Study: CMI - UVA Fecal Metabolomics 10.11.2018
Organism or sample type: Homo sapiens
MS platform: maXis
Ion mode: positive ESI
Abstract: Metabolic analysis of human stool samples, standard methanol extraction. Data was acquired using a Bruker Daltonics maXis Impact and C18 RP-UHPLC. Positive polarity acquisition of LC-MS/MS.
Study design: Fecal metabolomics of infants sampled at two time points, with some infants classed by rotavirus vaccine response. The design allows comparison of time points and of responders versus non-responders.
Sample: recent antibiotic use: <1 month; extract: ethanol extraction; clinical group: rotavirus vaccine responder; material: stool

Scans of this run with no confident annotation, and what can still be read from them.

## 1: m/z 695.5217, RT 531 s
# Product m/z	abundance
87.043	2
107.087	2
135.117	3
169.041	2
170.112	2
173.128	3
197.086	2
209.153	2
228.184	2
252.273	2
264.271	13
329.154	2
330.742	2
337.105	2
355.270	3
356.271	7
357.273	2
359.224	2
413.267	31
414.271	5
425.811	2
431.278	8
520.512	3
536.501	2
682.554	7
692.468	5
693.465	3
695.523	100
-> Likely CCCCCCCCC=CCCCCCCCC(=O)OC1CCC2(C)C(C1)CC(O)C1C2CC(O)C2(C)C(C(C)CCC(=O)O)CCC12 or a close isomer (C42H72O6, [M+Na]+). Likely class: Steroids and steroid derivatives. This ion alone may not settle the call. Confidence 0.78.

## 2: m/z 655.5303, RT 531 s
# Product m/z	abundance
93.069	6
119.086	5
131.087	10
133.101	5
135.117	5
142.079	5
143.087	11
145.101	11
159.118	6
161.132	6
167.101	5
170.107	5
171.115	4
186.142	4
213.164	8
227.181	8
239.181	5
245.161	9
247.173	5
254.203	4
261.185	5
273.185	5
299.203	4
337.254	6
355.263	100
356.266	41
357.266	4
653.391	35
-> Tentative composition C42H71O5+. This ion alone may not settle the call. Confidence 0.83.

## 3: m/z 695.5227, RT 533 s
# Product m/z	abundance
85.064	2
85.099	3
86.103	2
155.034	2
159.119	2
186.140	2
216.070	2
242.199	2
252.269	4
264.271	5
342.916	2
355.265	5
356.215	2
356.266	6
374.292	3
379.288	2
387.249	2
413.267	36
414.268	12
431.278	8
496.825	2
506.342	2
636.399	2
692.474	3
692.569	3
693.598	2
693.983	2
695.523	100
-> [M+Na]+ of C42H72O6; a weak lead is CCCCCCCCC=CCCCCCCCC(=O)OC1CCC2(C)C(C1)CC(O)C1C2CC(O)C2(C)C(C(C)CCC(=O)O)CCC12 or something close to it. Confidence 0.58.
Chance of each structure for C42H72O6 [M+Na]+: 0.15 CCCCCCCCC=CCCCCCCCC(=O)OC1CCC2(C)C(C1)CC(O)C1C2CC(O)C2(C)C(C(C)CCC(=O)O)CCC12; 0.85 none of these

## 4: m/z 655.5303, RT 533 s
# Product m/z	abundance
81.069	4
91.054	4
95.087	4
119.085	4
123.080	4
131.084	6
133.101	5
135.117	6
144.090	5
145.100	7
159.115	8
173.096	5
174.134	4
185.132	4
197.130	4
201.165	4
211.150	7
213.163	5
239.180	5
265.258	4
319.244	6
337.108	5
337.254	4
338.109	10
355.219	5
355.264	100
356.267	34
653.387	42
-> Ion C42H71O5+, likely [M+H]+ of C42H70O5; structure open.

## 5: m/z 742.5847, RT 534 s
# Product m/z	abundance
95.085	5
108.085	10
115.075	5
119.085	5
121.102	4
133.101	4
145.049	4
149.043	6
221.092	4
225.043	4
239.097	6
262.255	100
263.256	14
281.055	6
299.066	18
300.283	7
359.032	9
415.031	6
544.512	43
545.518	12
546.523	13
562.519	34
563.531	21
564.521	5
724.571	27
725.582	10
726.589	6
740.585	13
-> Composition C42H80NO9+; not identified further. This scan alone may not settle the call.

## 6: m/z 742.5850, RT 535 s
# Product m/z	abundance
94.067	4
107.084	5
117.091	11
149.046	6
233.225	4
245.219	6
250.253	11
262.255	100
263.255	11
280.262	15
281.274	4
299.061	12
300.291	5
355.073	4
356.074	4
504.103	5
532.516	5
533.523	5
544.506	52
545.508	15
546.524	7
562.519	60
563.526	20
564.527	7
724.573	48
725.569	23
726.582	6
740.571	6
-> Composition C42H80NO9+; not identified further. Likely class: Sphingolipids. Confidence 0.99.

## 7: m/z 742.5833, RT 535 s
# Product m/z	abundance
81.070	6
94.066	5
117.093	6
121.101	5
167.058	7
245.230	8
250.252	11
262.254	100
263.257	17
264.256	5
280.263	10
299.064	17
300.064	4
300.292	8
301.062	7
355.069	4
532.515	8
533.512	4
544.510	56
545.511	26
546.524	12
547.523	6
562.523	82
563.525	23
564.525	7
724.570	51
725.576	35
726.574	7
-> Composition C42H80NO9+; not identified further.

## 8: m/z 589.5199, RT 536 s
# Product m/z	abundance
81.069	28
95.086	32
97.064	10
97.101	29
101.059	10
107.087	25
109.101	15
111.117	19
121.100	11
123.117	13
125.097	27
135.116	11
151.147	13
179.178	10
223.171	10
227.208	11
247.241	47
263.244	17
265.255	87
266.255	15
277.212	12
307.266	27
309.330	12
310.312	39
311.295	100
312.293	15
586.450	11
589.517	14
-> Composition C38H69O4+; not identified further.
